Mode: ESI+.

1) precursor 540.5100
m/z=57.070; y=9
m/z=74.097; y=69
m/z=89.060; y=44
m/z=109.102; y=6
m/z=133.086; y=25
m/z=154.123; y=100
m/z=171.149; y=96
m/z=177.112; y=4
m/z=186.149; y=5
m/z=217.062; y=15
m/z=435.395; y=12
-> Small ions: 171.149 C9H19N2O+, 154.123 C9H16NO+, 133.086 C6H13O3+, 109.102 C8H13+, 89.060 C4H9O2+, 74.097 C4H12N+, 57.070 C4H9+. Often a marker: 133.086 (polyethylene glycol unit), 89.060 (polyethylene glycol unit); isomers are possible. It comes off at 658 s.

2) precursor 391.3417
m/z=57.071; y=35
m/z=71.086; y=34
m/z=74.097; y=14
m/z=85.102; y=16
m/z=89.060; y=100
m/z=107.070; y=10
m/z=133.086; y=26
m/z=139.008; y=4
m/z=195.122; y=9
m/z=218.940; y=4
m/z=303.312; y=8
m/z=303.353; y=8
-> [M+H]+ of C22H46O5; a weak lead is 2-[2-[2-(2-tetradecoxyethoxy)ethoxy]ethoxy]ethanol, CCCCCCCCCCCCCCOCCOCCOCCOCCO or something close to it. Likely class: Organooxygen compounds. Confidence 0.63. It comes off at 658 s.
Candidates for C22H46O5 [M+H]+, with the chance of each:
2-[2-[2-(2-tetradecoxyethoxy)ethoxy]ethoxy]ethanol, CCCCCCCCCCCCCCOCCOCCOCCOCCO, p=63%
something else, p=37%
Assigned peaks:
195.122 C8H19O5+
107.070 C4H11O3+
85.102 C6H13+
71.086 C5H11+
57.071 C4H9+

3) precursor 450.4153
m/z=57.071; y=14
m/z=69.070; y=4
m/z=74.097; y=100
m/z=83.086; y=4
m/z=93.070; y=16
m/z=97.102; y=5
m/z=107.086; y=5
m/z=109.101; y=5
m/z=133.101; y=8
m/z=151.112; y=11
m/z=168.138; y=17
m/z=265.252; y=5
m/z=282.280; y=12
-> Small ions: 168.138 C10H18NO+, 93.070 C7H9+, 74.097 C4H12N+. It comes off at 659 s.

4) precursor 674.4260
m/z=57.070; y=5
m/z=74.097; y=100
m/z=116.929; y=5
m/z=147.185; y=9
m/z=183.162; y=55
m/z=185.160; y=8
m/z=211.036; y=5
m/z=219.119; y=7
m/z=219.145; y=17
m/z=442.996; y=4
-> Small ions: 74.097 C4H12N+, 57.070 C4H9+. It comes off at 660 s.

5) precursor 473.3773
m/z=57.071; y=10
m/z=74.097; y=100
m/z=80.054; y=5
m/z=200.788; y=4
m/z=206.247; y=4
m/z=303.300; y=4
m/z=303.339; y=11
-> Small ions: 74.097 C4H12N+. Formula candidates: C26H53N2O3S+ (37% of fragment height). It comes off at 661 s.

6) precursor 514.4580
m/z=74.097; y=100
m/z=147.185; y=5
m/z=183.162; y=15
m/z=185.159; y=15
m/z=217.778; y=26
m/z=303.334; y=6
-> Small ions: 74.097 C4H12N+. Formula candidates: C29H60N3O4+ (53% of fragment height). It comes off at 661 s.

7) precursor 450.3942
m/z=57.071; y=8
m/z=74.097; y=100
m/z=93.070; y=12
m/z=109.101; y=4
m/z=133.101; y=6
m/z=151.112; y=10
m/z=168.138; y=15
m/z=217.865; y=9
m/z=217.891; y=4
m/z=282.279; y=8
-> Best ion formula, uncertain: C28H52NO3+. Confidence 0.84. It comes off at 661 s.
Assigned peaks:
282.279 C18H36NO+
168.138 C10H18NO+
151.112 C10H15O+
133.101 C10H13+
109.101 C8H13+
93.070 C7H9+
74.097 C4H12N+
57.071 C4H9+

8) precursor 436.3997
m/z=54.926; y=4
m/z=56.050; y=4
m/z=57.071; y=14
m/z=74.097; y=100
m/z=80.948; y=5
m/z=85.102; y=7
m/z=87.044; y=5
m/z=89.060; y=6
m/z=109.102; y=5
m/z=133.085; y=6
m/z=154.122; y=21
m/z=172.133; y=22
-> Composition C24H54NO5+; not identified further. Likely class: Organooxygen compounds. A better scan would help confirm this. Confidence 0.97. It comes off at 664 s.
Assigned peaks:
172.133 C9H18NO2+
154.122 C9H16NO+
109.102 C8H13+
87.044 C4H7O2+
85.102 C6H13+
57.071 C4H9+

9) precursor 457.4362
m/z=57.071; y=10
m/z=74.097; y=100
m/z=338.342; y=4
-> Formula candidates: C27H57N2O3+ (56% of fragment height). Top candidate: [M+H]+ of C27H56N2O3. Assuming C27H57N2O3+: assigned ions: 338.342 C22H44NO+, 74.097 C4H12N+, 57.071 C4H9+. It comes off at 666 s.

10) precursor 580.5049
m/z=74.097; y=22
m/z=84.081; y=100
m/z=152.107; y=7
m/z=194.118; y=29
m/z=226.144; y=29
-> Formula candidates: C34H66N3O4+ (75% of fragment height). Assuming C34H66N3O4+: fragments: 226.144 C12H20NO3+, 194.118 C11H16NO2+, 152.107 C9H14NO+, 84.081 C5H10N+, 74.097 C4H12N+. It comes off at 669 s.

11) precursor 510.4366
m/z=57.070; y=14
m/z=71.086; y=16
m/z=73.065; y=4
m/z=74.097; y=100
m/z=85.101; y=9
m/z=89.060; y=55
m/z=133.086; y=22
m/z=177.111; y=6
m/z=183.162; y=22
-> Best ion formula, uncertain: C27H60NO7+. Confidence 0.76. It comes off at 669 s.
Assigned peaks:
85.101 C6H13+
73.065 C4H9O+
71.086 C5H11+
57.070 C4H9+

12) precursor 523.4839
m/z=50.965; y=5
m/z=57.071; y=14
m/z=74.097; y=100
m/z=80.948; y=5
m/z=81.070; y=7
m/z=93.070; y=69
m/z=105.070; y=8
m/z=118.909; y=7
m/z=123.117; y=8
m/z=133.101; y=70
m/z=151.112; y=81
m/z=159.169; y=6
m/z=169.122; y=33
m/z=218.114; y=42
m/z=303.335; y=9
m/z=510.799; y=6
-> Formula candidates: C32H63N2O3+ (59% of fragment height). Top candidate: [M+H]+ of C32H62N2O3. Assuming C32H63N2O3+: fragments: 169.122 C10H17O2+, 151.112 C10H15O+, 133.101 C10H13+, 123.117 C9H15+, 105.070 C8H9+, 93.070 C7H9+, 81.070 C6H9+, 74.097 C4H12N+, 57.071 C4H9+. It comes off at 671 s.

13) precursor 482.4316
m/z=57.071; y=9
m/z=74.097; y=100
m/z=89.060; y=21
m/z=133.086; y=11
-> Small ions: 133.086 C6H13O3+, 89.060 C4H9O2+, 74.097 C4H12N+. Often a marker: 89.060 (polyethylene glycol unit); isomers are possible. It comes off at 671 s.

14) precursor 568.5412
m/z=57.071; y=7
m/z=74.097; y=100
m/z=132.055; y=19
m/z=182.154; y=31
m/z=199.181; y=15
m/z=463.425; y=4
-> Small ions: 74.097 C4H12N+. Formula candidates: C34H70N3O3+ (52% of fragment height). It comes off at 673 s.

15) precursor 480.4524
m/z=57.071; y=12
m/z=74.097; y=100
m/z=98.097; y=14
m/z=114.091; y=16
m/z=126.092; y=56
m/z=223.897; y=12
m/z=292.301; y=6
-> Formula candidates: C29H58N3O2+ (80% of fragment height). Assuming C29H58N3O2+: peaks explained: 292.301 C20H38N+, 126.092 C7H12NO+, 114.091 C6H12NO+, 98.097 C6H12N+, 74.097 C4H12N+, 57.071 C4H9+. It comes off at 676 s.

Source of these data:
Source given for the study: environmental samples
Instrument: Q Exactive
Sample: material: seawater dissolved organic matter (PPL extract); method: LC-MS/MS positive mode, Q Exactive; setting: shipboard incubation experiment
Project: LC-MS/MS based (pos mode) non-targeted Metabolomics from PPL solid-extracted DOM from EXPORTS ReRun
